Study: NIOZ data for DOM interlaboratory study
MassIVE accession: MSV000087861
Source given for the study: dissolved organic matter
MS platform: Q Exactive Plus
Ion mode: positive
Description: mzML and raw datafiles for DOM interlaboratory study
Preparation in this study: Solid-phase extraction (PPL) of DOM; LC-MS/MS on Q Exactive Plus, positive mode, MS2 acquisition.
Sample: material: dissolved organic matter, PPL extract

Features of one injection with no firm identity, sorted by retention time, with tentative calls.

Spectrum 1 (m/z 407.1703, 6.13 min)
[407.1694,100] precursor
[329.1387,27] C19H21O5+ (C2H6O3 lost)
[269.1176,20] C17H17O3+ (C4H10O5 lost)
[389.1632,20]
[315.1232,19] C18H19O5+ (C3H8O3 lost)
[283.1329,18] C18H19O3+ (C3H8O5 lost)
[241.1220,18] C16H17O2+ (C5H10O6 lost)
[311.1281,18] C19H19O4+ (C2H8O4 lost)
[301.1443,17] C18H21O4+ (C3H6O4 lost)
[343.1546,17] C20H23O5+ (CH2O2 + H2O lost)
[347.1512,15]
[375.1131,15]
[375.1488,15]
[301.1073,15] C17H17O5+ (C4H10O3 lost)
[227.1067,15] C15H15O2+ (C6H12O6 lost)
[297.1130,14] C18H17O4+ (C3H10O4 lost)
[213.0910,14] C14H13O2+ (C7H14O6 lost)
[199.1115,14] C14H15O+
[329.1026,13] C18H17O6+ (C3H10O2 lost)
[287.1278,13] C17H19O4+ (C4H8O4 lost)
[255.1379,13] C17H19O2+ (C4H8O6 lost)
[273.1126,12] C16H17O4+ (C5H10O4 lost)
Annotation: [M+H]+ of C21H26O8; a weak lead is Ailantinol A, COC(=O)C(C)C1CC(=O)OC2CC3C(C)=CC(=O)C(O)C3(C)C3C(=O)OCC213 or something close to it.
Chance of each structure for C21H26O8 [M+H]+: Ailantinol A, COC(=O)C(C)C1CC(=O)OC2CC3C(C)=CC(=O)C(O)C3(C)C3C(=O)OCC213: 0.14 | none of these: 0.86

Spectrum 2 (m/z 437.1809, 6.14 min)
[359.1511,100] C20H23O6+ (C2H6O3 lost)
[299.1281,97] C18H19O4+ (C4H10O5 lost)
[341.1381,87]
[345.1346,76] C19H21O6+ (C3H8O3 lost)
[313.1440,74] C19H21O4+ (C3H8O5 lost)
[257.1169,69]
[405.1653,69]
[387.1451,67] C21H23O7+ (CH6O2 lost)
[419.1767,66]
[331.1548,61] C19H23O5+ (C3H6O4 lost)
[405.1190,61]
[313.1076,60]
[359.1085,59]
[377.1659,59]
[271.1318,58]
[253.1238,58] C17H17O2+ (C5H12O7 lost)
[327.1244,54] C19H19O5+ (C3H10O4 lost)
[109.0652,51] C7H9O+
[255.1033,51] C16H15O3+ (C6H14O6 lost)
[295.1331,51] C19H19O3+ (C3H10O6 lost)
[317.1362,49]
[241.1216,49]
Annotation: Likely formula C22H28O9 ([M+H]+, ion C22H29O9+).

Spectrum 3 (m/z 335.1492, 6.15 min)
[303.8977,100]
[335.1482,81] precursor
[289.1434,30] C17H21O4+ (CH2O2 lost)
[215.1066,28] C14H15O2+ (C4H8O4 lost)
[229.1220,27] C15H17O2+ (C3H6O4 lost)
[257.1174,24] C16H17O3+ (C2H6O3 lost)
[222.9814,24]
[317.1389,23] C18H21O5+ (H2O lost)
[275.1284,22] C16H19O4+ (C2H4O2 lost)
[201.0913,19] C13H13O2+ (C5H10O4 lost)
[187.1117,19] C13H15O+ (C5H8O5 lost)
[243.1006,17]
[173.0962,16] C12H13O+ (C6H10O5 lost)
[243.1380,16] C16H19O2+ (C2H4O4 lost)
[271.1331,16] C17H19O3+ (CH2O2 + H2O lost)
[303.1263,16]
[229.0858,16] C14H13O3+ (C4H10O3 lost)
[261.1116,16]
[187.0759,15] C12H11O2+ (C6H12O4 lost)
[159.1171,15] C12H15+ (C6H8O6 lost)
[157.1013,14] C12H13+ (C6H10O6 lost)
[145.1013,14] C11H13+ (C7H10O6 lost)
Annotation: Best ion formula, uncertain: C18H23O6+.

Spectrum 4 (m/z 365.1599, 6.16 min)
[365.1605,100] precursor
[287.1278,39] C17H19O4+ (C2H6O3 lost)
[333.1373,30]
[347.1492,28] C19H23O6+ (H2O lost)
[245.1159,27]
[241.1222,26] C16H17O2+ (C3H8O5 lost)
[259.1318,25]
[259.0959,25]
[319.1541,24] C18H23O5+ (CH2O2 lost)
[227.1064,24] C15H15O2+ (C4H10O5 lost)
[199.1117,24] C14H15O+ (C5H10O6 lost)
[305.1399,24] C17H21O5+ (C2H4O2 lost)
[273.1127,23] C16H17O4+ (C3H8O3 lost)
[231.0999,22]
[301.1435,22] C18H21O4+ (CH2O2 + H2O lost)
[213.0911,21] C14H13O2+ (C5H12O5 lost)
[185.0961,20] C13H13O+ (C6H12O6 lost)
[315.1233,20] C18H19O5+ (CH6O2 lost)
[217.1223,19] C14H17O2+ (C5H8O5 lost)
[157.1012,19] C12H13+
[173.0961,17] C12H13O+ (C7H12O6 lost)
[213.1274,17] C15H17O+ (C4H8O6 lost)
Annotation: Likely formula C19H24O7 ([M+H]+, ion C19H25O7+).

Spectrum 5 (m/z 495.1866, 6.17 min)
[495.1868,100] precursor
[417.1524,15]
[357.1337,13] C20H21O6+ (C4H10O5 lost)
[477.1766,12] C24H29O10+ (H2O lost)
[83.0497,12] C5H7O+
[137.0600,12] C8H9O2+
[463.1639,12]
[311.1283,12] C19H19O4+ (C5H12O7 lost)
[95.0495,11] C6H7O+
[451.1580,10]
[339.1225,10]
[181.0854,10]
[367.1157,10]
[285.1125,10] C17H17O4+
[153.0546,9] C8H9O3+
[325.1426,9]
[399.1439,9] C22H23O7+ (C2H8O4 lost)
[151.0751,9] C9H11O2+
[109.0651,9] C7H9O+
[187.0759,8] C12H11O2+
[193.0855,8] C11H13O3+
[159.0811,8] C11H11O+
Annotation: Best ion formula, uncertain: C24H31O11+.

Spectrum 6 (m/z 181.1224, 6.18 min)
[163.1118,100] C11H15O+ (H2O lost)
[57.0343,99] C3H5O+ (C8H12O lost)
[121.1014,68] C9H13+ (C2H4O2 lost)
[107.0859,47] C8H11+ (C3H6O2 lost)
[135.1169,40] C10H15+ (CH2O2 lost)
[181.1223,39] precursor
[145.1013,35] C11H13+ (2 H2O lost)
[109.0651,32] C7H9O+ (C4H8O lost)
[79.0548,30] C6H7+ (C5H10O2 lost)
[93.0703,29] C7H9+ (C4H8O2 lost)
[121.0651,25] C8H9O+ (C3H8O lost)
[105.0703,15] C8H9+ (C3H8O2 lost)
[119.0858,14] C9H11+ (C2H6O2 lost)
[135.0806,10] C9H11O+ (C2H6O lost)
[81.0705,10] C6H9+ (C5H8O2 lost)
[123.0807,10] C8H11O+ (C3H6O lost)
[97.0653,8] C6H9O+ (C5H8O lost)
[139.0755,8] C8H11O2+ (C3H6 lost)
[75.0447,7] C3H7O2+ (C8H10 lost)
[153.0911,7] C9H13O2+ (C2H4 lost)
[117.0702,7] C9H9+ (C2H8O2 lost)
[91.0547,6] C7H7+ (C4H10O2 lost)
Annotation: [M+H]+ of C11H16O2, probably Dihydroactinidiolide, CC1(C)CCCC2(C)OC(=O)C=C12. Class: Benzofurans.
Chance of each structure for C11H16O2 [M+H]+: Dihydroactinidiolide, CC1(C)CCCC2(C)OC(=O)C=C12: 0.78 | none of these: 0.22

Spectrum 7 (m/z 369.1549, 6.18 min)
[369.1542,100] precursor
[231.1014,71] C14H15O3+ (C4H10O5 lost)
[319.1178,65] C17H19O6+ (CH6O2 lost)
[259.0962,57]
[273.1118,54]
[291.1230,54] C16H19O5+ (C2H6O3 lost)
[245.1173,52] C15H17O3+ (C3H8O5 lost)
[189.0914,50] C12H13O2+ (C6H12O6 lost)
[277.1077,48] C15H17O5+ (C3H8O3 lost)
[203.1068,46] C13H15O2+ (C5H10O6 lost)
[337.1272,41]
[213.0912,41]
[217.0861,41] C13H13O3+ (C5H12O5 lost)
[309.1364,39]
[109.0652,38] C7H9O+
[351.1442,38] C18H23O7+ (H2O lost)
[173.0965,36] C12H13O+ (C6H12O7 lost)
[185.0962,36] C13H13O+ (C5H12O7 lost)
[157.1013,35] C12H13+
[305.1389,34] C17H21O5+ (CH2O2 + H2O lost)
[227.1082,34] C15H15O2+ (C3H10O6 lost)
[231.0653,33]
Annotation: Likely formula C18H24O8 ([M+H]+, ion C18H25O8+).

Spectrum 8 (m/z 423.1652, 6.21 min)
[423.1678,100] precursor
[345.1337,20] C19H21O6+ (C2H6O3 lost)
[359.1559,19]
[391.1384,18]
[285.1120,18] C17H17O4+ (C4H10O5 lost)
[363.1443,17] C19H23O7+ (C2H4O2 lost)
[313.1067,16]
[299.1280,16] C18H19O4+ (C3H8O5 lost)
[327.1231,14] C19H19O5+ (C2H8O4 lost)
[257.1175,14] C16H17O3+ (C5H10O6 lost)
[373.1284,13] C20H21O7+ (CH6O2 lost)
[405.1474,13]
[271.0962,12]
[239.1078,12] C16H15O2+ (C5H12O7 lost)
[303.1234,12] C17H19O5+ (C4H8O4 lost)
[331.1187,11] C18H19O6+ (C3H8O3 lost)
[215.1073,11] C14H15O2+
[173.0966,11] C12H13O+
[241.1234,10] C16H17O2+ (C5H10O7 lost)
[377.1605,10] C20H25O7+ (CH2O2 lost)
[317.1387,10] C18H21O5+ (C3H6O4 lost)
[405.1940,10]
Annotation: Likely formula C21H26O9 ([M+H]+, ion C21H27O9+).

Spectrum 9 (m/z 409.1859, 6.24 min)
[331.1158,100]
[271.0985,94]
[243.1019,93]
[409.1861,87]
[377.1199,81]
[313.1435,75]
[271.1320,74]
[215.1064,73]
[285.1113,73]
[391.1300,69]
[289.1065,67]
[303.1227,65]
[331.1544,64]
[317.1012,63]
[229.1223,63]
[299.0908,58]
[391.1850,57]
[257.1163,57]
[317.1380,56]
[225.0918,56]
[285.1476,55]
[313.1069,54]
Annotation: Ion formula C21H29O8+; adduct and structure open. A better scan would help confirm this.

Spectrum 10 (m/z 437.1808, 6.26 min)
[359.1494,100] C20H23O6+ (C2H6O3 lost)
[299.1285,97] C18H19O4+ (C4H10O5 lost)
[271.1335,69] C17H19O3+ (C5H10O6 lost)
[387.1440,68] C21H23O7+ (CH6O2 lost)
[285.1119,68]
[419.1735,67]
[313.1433,67]
[239.1073,60] C16H15O2+ (C6H14O7 lost)
[327.1228,59] C19H19O5+ (C3H10O4 lost)
[341.1388,58] C20H21O5+ (C2H8O4 lost)
[405.1623,58]
[253.1235,56] C17H17O2+ (C5H12O7 lost)
[215.1061,56]
[281.1168,54]
[377.1646,53]
[229.1224,52] C15H17O2+
[331.1522,52]
[331.1222,52]
[267.1013,51]
[359.1118,50]
[213.0920,49] C14H13O2+
[243.1018,49] C15H15O3+ (C7H14O6 lost)
Annotation: Likely formula C22H28O9 ([M+H]+, ion C22H29O9+).

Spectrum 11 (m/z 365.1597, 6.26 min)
[365.1588,100] precursor
[287.1275,35]
[259.1331,30] C16H19O3+ (C3H6O4 lost)
[333.1370,25]
[305.1395,25] C17H21O5+ (C2H4O2 lost)
[227.1072,23] C15H15O2+ (C4H10O5 lost)
[273.1125,23] C16H17O4+ (C3H8O3 lost)
[241.1222,23] C16H17O2+ (C3H8O5 lost)
[347.1492,22] C19H23O6+ (H2O lost)
[315.1234,20] C18H19O5+ (CH6O2 lost)
[245.1168,19]
[231.1012,19]
[199.1117,18] C14H15O+ (C5H10O6 lost)
[319.1541,18] C18H23O5+ (CH2O2 lost)
[255.1011,17]
[259.0968,17] C15H15O4+ (C4H10O3 lost)
[213.0910,17] C14H13O2+ (C5H12O5 lost)
[301.1433,16] C18H21O4+ (CH2O2 + H2O lost)
[269.1173,16] C17H17O3+ (C2H8O4 lost)
[217.0854,16]
[213.1268,15]
[305.1028,15] C16H17O6+ (C3H8O lost)
Annotation: Likely formula C19H24O7 ([M+H]+, ion C19H25O7+).

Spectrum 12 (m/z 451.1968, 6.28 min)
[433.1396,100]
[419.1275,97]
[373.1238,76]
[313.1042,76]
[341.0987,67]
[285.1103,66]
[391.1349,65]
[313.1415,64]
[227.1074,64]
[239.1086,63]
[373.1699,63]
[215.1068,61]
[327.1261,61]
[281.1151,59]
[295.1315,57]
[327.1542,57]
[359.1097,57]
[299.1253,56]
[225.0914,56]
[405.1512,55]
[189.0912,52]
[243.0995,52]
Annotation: Best ion formula, uncertain: C23H31O9+. A better scan would help confirm this.

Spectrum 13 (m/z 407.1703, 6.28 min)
[407.1696,100] precursor
[329.1385,27] C19H21O5+ (C2H6O3 lost)
[301.1434,22] C18H21O4+ (C3H6O4 lost)
[347.1505,21] C19H23O6+ (C2H4O2 lost)
[269.1169,20]
[311.1277,19]
[283.1330,19] C18H19O3+ (C3H8O5 lost)
[389.1616,17] C21H25O7+ (H2O lost)
[241.1232,16] C16H17O2+ (C5H10O6 lost)
[315.1227,16] C18H19O5+ (C3H8O3 lost)
[375.1455,16] C20H23O7+ (CH4O lost)
[227.1072,15] C15H15O2+ (C6H12O6 lost)
[301.1069,14]
[343.1543,13] C20H23O5+ (CH2O2 + H2O lost)
[357.1322,13]
[255.1012,13]
[297.1122,13] C18H17O4+ (C3H10O4 lost)
[213.0912,12] C14H13O2+ (C7H14O6 lost)
[273.1123,12] C16H17O4+ (C5H10O4 lost)
[255.1383,12] C17H19O2+ (C4H8O6 lost)
[259.0959,12]
[157.1015,12] C12H13+
Annotation: Likely formula C21H26O8 ([M+H]+, ion C21H27O8+).

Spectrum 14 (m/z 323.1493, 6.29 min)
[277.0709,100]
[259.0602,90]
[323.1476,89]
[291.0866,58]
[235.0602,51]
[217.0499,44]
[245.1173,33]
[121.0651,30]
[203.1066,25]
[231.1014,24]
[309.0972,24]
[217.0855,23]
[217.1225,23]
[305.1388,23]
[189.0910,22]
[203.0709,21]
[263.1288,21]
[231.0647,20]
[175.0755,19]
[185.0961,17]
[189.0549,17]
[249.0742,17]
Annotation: Precursor loses H2O to 305.1388, C2H4O2 to 263.1288. Low-mass fragments fit 121.0651 C8H9O+. No confident formula. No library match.

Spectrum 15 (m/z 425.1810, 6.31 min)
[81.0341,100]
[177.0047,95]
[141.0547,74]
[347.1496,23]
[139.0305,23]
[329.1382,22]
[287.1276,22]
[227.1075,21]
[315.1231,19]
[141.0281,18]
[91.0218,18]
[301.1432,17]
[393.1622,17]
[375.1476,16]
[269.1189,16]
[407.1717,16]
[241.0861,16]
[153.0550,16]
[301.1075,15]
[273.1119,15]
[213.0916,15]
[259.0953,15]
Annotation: Likely formula C21H28O9 ([M+H]+, ion C21H29O9+).

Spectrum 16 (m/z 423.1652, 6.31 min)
[423.1651,100] precursor
[175.0077,78]
[81.0341,75] C5H5O+
[141.0548,65] C7H9O3+
[139.0310,36]
[391.1399,22] C20H23O8+ (CH4O lost)
[285.1131,20] C17H17O4+ (C4H10O5 lost)
[345.1352,20] C19H21O6+ (C2H6O3 lost)
[317.1404,15]
[405.1530,15]
[405.0694,15]
[257.1164,15]
[153.0553,15] C8H9O3+
[331.1194,14] C18H19O6+ (C3H8O3 lost)
[327.1237,14] C19H19O5+ (C2H8O4 lost)
[359.1514,13]
[91.0217,13]
[183.0659,13] C9H11O4+
[299.1285,12] C18H19O4+ (C3H8O5 lost)
[363.1462,12]
[313.1088,11] C18H17O5+ (C3H10O4 lost)
[373.1303,11] C20H21O7+ (CH6O2 lost)
Annotation: Likely formula C21H26O9 ([M+H]+, ion C21H27O9+).

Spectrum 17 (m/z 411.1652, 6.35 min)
[411.1671,100] precursor
[393.2754,42]
[333.1339,41] C18H21O6+ (C2H6O3 lost)
[273.1120,41] C16H17O4+ (C4H10O5 lost)
[379.1386,33]
[315.1226,29]
[217.0859,26] C13H13O3+ (C7H14O6 lost)
[213.0913,26] C14H13O2+ (C6H14O7 lost)
[255.1020,25]
[245.1177,25] C15H17O3+ (C5H10O6 lost)
[393.1542,25]
[287.1284,25] C17H19O4+ (C3H8O5 lost)
[361.1254,25]
[301.1072,23] C17H17O5+ (C3H10O4 lost)
[291.1233,23] C16H19O5+ (C4H8O4 lost)
[231.1013,23] C14H15O3+ (C6H12O6 lost)
[259.0963,22] C15H15O4+ (C5H12O5 lost)
[229.1218,21]
[351.1469,20]
[319.1183,20] C17H19O6+ (C3H8O3 lost)
[185.0961,20] C13H13O+
[59.0499,20] C3H7O+
Annotation: Likely formula C20H26O9 ([M+H]+, ion C20H27O9+).

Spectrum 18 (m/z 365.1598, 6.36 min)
[365.1587,100] precursor
[287.1275,44]
[227.1065,34] C15H15O2+ (C4H10O5 lost)
[347.1488,33]
[245.1168,32]
[305.1394,29] C17H21O5+ (C2H4O2 lost)
[259.1326,28]
[259.0956,27]
[231.1015,27] C14H15O3+ (C5H10O4 lost)
[241.1225,27] C16H17O2+ (C3H8O5 lost)
[333.1345,26] C18H21O6+ (CH4O lost)
[301.1434,26] C18H21O4+ (CH2O2 + H2O lost)
[213.0910,26] C14H13O2+ (C5H12O5 lost)
[273.1120,26] C16H17O4+ (C3H8O3 lost)
[199.1117,26] C14H15O+ (C5H10O6 lost)
[203.1067,24] C13H15O2+ (C6H10O5 lost)
[269.1168,24]
[217.0860,24] C13H13O3+ (C6H12O4 lost)
[315.1228,24] C18H19O5+ (CH6O2 lost)
[319.1540,23] C18H23O5+ (CH2O2 lost)
[157.1013,22] C12H13+
[217.1218,22]
Annotation: Likely formula C19H24O7 ([M+H]+, ion C19H25O7+).

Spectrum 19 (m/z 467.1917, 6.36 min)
[435.1755,100]
[389.1656,89]
[449.1879,85]
[343.1511,83]
[343.1220,82]
[417.1568,81] C22H25O8+ (CH6O2 lost)
[371.1483,77]
[329.1389,75] C19H21O5+ (C4H10O5 lost)
[269.1175,74] C17H17O3+ (C6H14O7 lost)
[389.1230,74]
[189.0905,73]
[109.0651,70] C7H9O+
[311.1280,69]
[243.1018,68] C15H15O3+
[357.1336,68] C20H21O6+ (C3H10O4 lost)
[283.0970,67]
[213.0910,67] C14H13O2+
[135.0807,65] C9H11O+
[95.0496,65] C6H7O+
[329.1024,64]
[229.0858,62] C14H13O3+
[83.0497,60] C5H7O+
Annotation: Best ion formula, uncertain: C23H31O10+.

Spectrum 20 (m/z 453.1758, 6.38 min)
[453.1775,100] precursor
[421.1463,20]
[297.1119,19]
[343.1174,19]
[375.1437,18]
[315.1228,17] C18H19O5+ (C4H10O5 lost)
[329.1384,15] C19H21O5+ (C3H8O5 lost)
[361.1288,15] C19H21O7+ (C3H8O3 lost)
[403.1355,15]
[311.1275,14]
[357.1324,14]
[301.1075,13] C17H17O5+ (C5H12O5 lost)
[231.1005,12]
[273.1116,11]
[269.1168,11]
[137.0598,11] C8H9O2+
[283.0967,11]
[435.1656,11] C22H27O9+ (H2O lost)
[95.0496,11] C6H7O+
[245.1181,11] C15H17O3+
[185.0959,11] C13H13O+
[151.0754,10] C9H11O2+
Annotation: Best ion formula, uncertain: C22H29O10+.

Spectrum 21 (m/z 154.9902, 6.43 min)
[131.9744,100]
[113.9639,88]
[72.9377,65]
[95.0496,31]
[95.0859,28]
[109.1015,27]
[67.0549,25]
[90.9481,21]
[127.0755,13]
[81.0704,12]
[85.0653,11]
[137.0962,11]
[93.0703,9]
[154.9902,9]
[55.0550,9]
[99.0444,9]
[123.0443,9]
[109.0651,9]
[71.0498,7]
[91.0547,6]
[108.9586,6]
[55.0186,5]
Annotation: Likely iron adduct ion: FeC4H7N2O+. A better scan would help confirm this.

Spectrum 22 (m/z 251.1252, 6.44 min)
[251.1261,100] precursor
[191.1068,22] C12H15O2+ (H5NaO2 lost)
[191.0703,17]
[205.1221,15]
[177.0911,14] C11H13O2+ (CH7NaO2 lost)
[163.0753,13] C10H11O2+ (C2H9NaO2 lost)
[145.1012,12] C11H13+ (CH7NaO4 lost)
[173.0962,11] C12H13O+ (H7NaO3 lost)
[149.0963,11] C10H13O+ (C2H7NaO3 lost)
[163.1116,10] C11H15O+ (CH5NaO3 lost)
[219.1006,10] C11H16NaO3+ (CH4O lost)
[131.0858,9] C10H11+ (C2H9NaO4 lost)
[119.0858,9] C9H11+ (C3H9NaO4 lost)
[233.1155,8] C12H18NaO3+ (H2O lost)
[135.0806,8] C9H11O+ (C3H9NaO3 lost)
[219.0647,8]
[187.1116,7]
[149.0598,7] C9H9O2+ (C3H11NaO2 lost)
[205.0863,7]
[121.0649,6] C8H9O+ (C4H11NaO3 lost)
[159.0803,6] C11H11O+ (CH9NaO3 lost)
[107.0858,6] C8H11+ (C4H9NaO4 lost)
Annotation: Likely formula C12H20O4 ([M+Na]+, ion C12H20NaO4+). A better scan would help confirm this.
